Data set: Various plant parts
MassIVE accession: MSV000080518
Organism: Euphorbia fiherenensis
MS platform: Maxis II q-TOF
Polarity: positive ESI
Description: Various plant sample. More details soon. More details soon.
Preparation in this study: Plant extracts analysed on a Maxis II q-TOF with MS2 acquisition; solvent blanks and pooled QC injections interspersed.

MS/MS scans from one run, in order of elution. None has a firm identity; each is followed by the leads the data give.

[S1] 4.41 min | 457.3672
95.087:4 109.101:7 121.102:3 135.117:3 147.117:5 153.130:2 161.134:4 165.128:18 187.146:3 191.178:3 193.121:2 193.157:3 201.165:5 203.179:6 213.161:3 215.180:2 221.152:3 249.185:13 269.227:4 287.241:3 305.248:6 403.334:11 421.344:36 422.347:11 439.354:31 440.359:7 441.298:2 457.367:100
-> Ion C30H49O3+, likely [M+H]+ of C30H48O3; structure open. Confidence 0.87.
Peak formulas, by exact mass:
  95.087: C7H11+
  109.101: C8H13+
  147.117: C11H15+
  165.128: C11H17O+
  187.146: C14H19+
  193.121: C12H17O2+
  193.157: C13H21O+
  201.165: C15H21+
  213.161: C16H21+
  215.180: C16H23+
  221.152: C14H21O2+
  249.185: C16H25O2+
  269.227: C20H29+
  305.248: C20H33O2+
  403.334: C30H43+
  421.344: C30H45O+
  439.354: C30H47O2+
  457.367: C30H49O3+ (precursor)

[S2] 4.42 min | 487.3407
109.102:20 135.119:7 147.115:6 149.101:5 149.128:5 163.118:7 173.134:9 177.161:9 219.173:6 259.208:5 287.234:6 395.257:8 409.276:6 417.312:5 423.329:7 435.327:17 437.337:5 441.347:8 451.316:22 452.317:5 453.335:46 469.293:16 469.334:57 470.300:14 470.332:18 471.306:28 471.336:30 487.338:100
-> Best ion formula, uncertain: C30H47O5+.

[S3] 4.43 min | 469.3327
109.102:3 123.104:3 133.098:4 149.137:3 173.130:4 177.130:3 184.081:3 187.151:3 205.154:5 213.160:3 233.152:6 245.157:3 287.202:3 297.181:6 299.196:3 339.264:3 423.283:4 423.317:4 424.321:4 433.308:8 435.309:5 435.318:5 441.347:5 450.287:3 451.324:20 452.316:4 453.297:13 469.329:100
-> Best ion formula, uncertain: C30H45O4+.
